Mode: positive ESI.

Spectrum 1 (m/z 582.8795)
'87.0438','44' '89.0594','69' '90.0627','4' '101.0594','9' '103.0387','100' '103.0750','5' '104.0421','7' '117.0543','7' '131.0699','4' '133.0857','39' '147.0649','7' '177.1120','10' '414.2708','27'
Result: By mass alone: 117.0543 C5H9O3+, 103.0750 C5H11O2+, 103.0387 C4H7O3+, 101.0594 C5H9O2+, 89.0594 C4H9O2+, 87.0438 C4H7O2+. RT 436 s.

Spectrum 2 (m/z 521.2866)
'73.0284','29'[C3H5O2+] '80.0545','6' '87.0441','23'[C4H7O2+] '89.0597','100' '98.0600','28'[C5H8NO+] '99.0441','5'[C5H7O2+] '101.0597','10'[C5H9O2+] '102.0676','7' '103.0390','5'[C4H7O3+] '103.0754','6'[C5H11O2+] '105.0700','4'[C8H9+] '110.0965','8'[C7H12N+] '119.0856','5'[C9H11+] '128.1070','10'[C7H14NO+] '133.0860','50' '136.0395','12'[C7H6NO2+] '136.0759','8'[C8H10NO+] '145.1013','7'[C11H13+] '147.1019','5'[C7H15O3+] '154.0864','19'[C8H12NO2+] '157.1014','5'[C12H13+] '159.1171','10'[C12H15+] '177.1125','14' '185.1328','11'[C14H17+] '208.1334','13'[C12H18NO2+] '216.1026','4'[C13H14NO2+] '268.1555','9' '328.1922','5' '346.2021','9'[C20H28NO4+] '355.2390','4'[C22H31N2O2+] '443.2562','5' '461.2653','56'[C25H37N2O6+ (C2H4O2 lost)]
Result: Ion formula probably C27H41N2O8+. Confidence 0.84. RT 453 s.

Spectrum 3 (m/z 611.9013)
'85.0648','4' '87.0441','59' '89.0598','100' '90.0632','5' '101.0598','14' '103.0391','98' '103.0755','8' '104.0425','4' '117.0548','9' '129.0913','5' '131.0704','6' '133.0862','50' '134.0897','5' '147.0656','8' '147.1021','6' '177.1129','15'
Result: By mass alone: 147.1021 C7H15O3+, 147.0656 C6H11O4+, 131.0704 C6H11O3+, 117.0548 C5H9O3+, 103.0755 C5H11O2+, 103.0391 C4H7O3+, 101.0598 C5H9O2+, 89.0598 C4H9O2+, 87.0441 C4H7O2+. RT 457 s.

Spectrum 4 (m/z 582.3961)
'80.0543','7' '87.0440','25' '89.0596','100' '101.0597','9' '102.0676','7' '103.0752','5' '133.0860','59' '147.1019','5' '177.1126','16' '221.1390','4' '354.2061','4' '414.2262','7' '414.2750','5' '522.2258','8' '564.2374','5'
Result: By mass alone: 101.0597 C5H9O2+, 89.0596 C4H9O2+, 87.0440 C4H7O2+. RT 460 s.

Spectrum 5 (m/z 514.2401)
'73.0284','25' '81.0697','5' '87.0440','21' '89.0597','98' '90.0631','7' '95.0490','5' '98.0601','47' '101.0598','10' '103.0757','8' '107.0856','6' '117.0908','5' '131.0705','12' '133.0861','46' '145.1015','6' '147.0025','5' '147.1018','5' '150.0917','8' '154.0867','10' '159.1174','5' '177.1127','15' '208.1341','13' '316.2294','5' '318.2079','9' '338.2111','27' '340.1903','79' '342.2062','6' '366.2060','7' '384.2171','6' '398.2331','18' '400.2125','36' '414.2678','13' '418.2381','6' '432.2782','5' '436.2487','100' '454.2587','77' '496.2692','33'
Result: By mass alone: 154.0867 C8H12NO2+, 150.0917 C9H12NO+, 145.1015 C11H13+, 131.0705 C6H11O3+, 107.0856 C8H11+, 103.0757 C5H11O2+, 101.0598 C5H9O2+, 98.0601 C5H8NO+, 95.0490 C6H7O+, 89.0597 C4H9O2+, 87.0440 C4H7O2+, 81.0697 C6H9+, 73.0284 C3H5O2+. RT 462 s.

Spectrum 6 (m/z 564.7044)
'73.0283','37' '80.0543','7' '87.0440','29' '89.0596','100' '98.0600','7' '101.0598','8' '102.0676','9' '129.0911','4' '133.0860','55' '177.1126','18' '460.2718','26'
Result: By mass alone: 101.0598 C5H9O2+, 98.0600 C5H8NO+, 89.0596 C4H9O2+, 87.0440 C4H7O2+, 73.0283 C3H5O2+. RT 463 s.

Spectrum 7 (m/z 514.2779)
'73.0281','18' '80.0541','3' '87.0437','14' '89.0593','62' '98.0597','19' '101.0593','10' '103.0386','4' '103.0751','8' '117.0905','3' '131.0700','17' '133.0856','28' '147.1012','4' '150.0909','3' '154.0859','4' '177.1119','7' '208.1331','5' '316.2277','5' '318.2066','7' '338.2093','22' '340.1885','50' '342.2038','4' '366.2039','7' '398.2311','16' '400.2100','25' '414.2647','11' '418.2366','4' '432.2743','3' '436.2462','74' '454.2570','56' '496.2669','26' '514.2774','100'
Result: Ranked ion formulas (unconfirmed): C27H41NNaO7+ (100% of fragment height). If right, neutral C27H41NO7, [M+Na]+. Assuming C27H41NNaO7+: fragment formulas: 496.2669 C27H39NNaO6+, 454.2570 C25H37NNaO5+, 436.2462 C25H35NNaO4+, 432.2743 C25H38NO5+, 414.2647 C25H36NO4+, 400.2100 C21H31NNaO5+, 398.2311 C22H33NNaO4+, 366.2039 C21H29NNaO3+, 342.2038 C19H29NNaO3+, 340.1885 C19H27NNaO3+, 338.2093 C20H29NNaO2+, 318.2066 C19H28NO3+, 316.2277 C20H30NO2+, 208.1331 C12H18NO2+, 154.0859 C8H12NO2+, 150.0909 C9H12NO+, 147.1012 C7H15O3+, 131.0700 C6H11O3+, 117.0905 C6H13O2+, 103.0751 C5H11O2+, 103.0386 C4H7O3+, 101.0593 C5H9O2+, 98.0597 C5H8NO+, 87.0437 C4H7O2+, 73.0281 C3H5O2+. Mass differences fit H2O to 496.2669, C2H4O2 to 454.2570. RT 463 s.

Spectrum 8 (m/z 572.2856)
'73.0284','52'[C3H5O2+] '80.0544','8' '87.0441','27'[C4H7O2+] '87.0622','6' '89.0597','100'[C4H9O2+] '101.0598','10'[C5H9O2+] '102.0676','8' '131.0703','4'[C6H11O3+] '133.0861','47' '177.1127','9'[C8H17O4+] '428.2073','17'[C24H30NO6+] '498.2488','13'[C28H36NO7+ (CH7NaO2 lost)] '572.2865','18'[C29H43NNaO9+ (precursor)]
Result: Ion C29H43NNaO9+, likely [M+Na]+ of C29H43NO9; structure open. Another ion of the same compound would help confirm this. Confidence 0.83. RT 477 s.

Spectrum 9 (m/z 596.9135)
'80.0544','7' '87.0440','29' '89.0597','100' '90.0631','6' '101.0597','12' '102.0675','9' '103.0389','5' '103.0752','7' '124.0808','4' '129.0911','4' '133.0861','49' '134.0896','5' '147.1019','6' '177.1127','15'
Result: By mass alone: 147.1019 C7H15O3+, 103.0752 C5H11O2+, 103.0389 C4H7O3+, 101.0597 C5H9O2+, 89.0597 C4H9O2+, 87.0440 C4H7O2+. RT 500 s.

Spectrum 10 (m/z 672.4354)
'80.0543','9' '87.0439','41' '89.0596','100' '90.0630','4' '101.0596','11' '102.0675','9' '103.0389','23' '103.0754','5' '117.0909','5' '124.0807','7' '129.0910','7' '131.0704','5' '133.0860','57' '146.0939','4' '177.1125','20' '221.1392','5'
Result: Ranked ion formulas (unconfirmed): C35H62NO11+ (86% of fragment height). By mass alone: 131.0704 C6H11O3+, 129.0910 C7H13O2+, 117.0909 C6H13O2+, 103.0754 C5H11O2+, 103.0389 C4H7O3+, 101.0596 C5H9O2+, 89.0596 C4H9O2+, 87.0439 C4H7O2+. RT 501 s.

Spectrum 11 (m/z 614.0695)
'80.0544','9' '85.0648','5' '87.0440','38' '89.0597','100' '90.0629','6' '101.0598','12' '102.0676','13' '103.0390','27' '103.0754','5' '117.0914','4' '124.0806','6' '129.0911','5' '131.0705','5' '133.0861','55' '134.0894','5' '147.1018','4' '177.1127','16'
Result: By mass alone: 129.0911 C7H13O2+, 103.0390 C4H7O3+, 101.0598 C5H9O2+, 89.0597 C4H9O2+, 87.0440 C4H7O2+. RT 501 s.

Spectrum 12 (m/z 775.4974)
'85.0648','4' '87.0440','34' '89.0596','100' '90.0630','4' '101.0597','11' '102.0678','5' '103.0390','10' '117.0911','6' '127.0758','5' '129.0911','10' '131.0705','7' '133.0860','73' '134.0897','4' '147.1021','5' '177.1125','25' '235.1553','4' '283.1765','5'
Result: By mass alone: 147.1021 C7H15O3+, 131.0705 C6H11O3+, 129.0911 C7H13O2+, 117.0911 C6H13O2+, 103.0390 C4H7O3+, 101.0597 C5H9O2+, 89.0596 C4H9O2+, 87.0440 C4H7O2+. RT 502 s.

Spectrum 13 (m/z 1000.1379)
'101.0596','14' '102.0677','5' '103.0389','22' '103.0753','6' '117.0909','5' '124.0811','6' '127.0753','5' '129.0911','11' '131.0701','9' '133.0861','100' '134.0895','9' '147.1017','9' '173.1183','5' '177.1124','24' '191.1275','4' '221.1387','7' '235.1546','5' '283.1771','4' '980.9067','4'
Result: By mass alone: 147.1017 C7H15O3+, 131.0701 C6H11O3+, 129.0911 C7H13O2+, 117.0909 C6H13O2+, 103.0753 C5H11O2+, 103.0389 C4H7O3+, 101.0596 C5H9O2+. RT 502 s.

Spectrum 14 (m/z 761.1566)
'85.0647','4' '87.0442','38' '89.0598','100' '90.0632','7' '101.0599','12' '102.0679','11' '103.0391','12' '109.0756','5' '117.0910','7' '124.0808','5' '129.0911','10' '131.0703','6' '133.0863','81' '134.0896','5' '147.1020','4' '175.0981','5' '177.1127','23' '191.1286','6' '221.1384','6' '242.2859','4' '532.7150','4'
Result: By mass alone: 131.0703 C6H11O3+, 129.0911 C7H13O2+, 117.0910 C6H13O2+, 109.0756 C6H9N2+, 103.0391 C4H7O3+, 101.0599 C5H9O2+, 89.0598 C4H9O2+, 87.0442 C4H7O2+. RT 502 s.

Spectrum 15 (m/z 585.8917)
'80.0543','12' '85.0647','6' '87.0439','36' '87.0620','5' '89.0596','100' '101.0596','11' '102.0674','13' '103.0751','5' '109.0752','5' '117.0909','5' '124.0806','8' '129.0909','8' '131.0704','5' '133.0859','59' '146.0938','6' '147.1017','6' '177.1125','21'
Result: By mass alone: 147.1017 C7H15O3+, 129.0909 C7H13O2+, 101.0596 C5H9O2+, 89.0596 C4H9O2+, 87.0439 C4H7O2+, 85.0647 C5H9O+. RT 508 s.

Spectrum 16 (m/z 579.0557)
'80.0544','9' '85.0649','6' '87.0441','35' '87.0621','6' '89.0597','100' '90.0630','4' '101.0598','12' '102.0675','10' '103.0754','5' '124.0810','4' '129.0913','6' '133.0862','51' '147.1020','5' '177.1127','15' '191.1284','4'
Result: Ranked ion formulas (unconfirmed): C24H20O15P+ (79% of fragment height). By mass alone: 129.0913 C7H13O2+, 101.0598 C5H9O2+, 89.0597 C4H9O2+, 87.0441 C4H7O2+, 85.0649 C5H9O+. RT 512 s.

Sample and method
Organism or sample type: Burkholderia
Mass spectrometer: Orbitrap ID-X
Extract: XAD resin
Method: Orbitrap ID-X LC-MS/MS
Study: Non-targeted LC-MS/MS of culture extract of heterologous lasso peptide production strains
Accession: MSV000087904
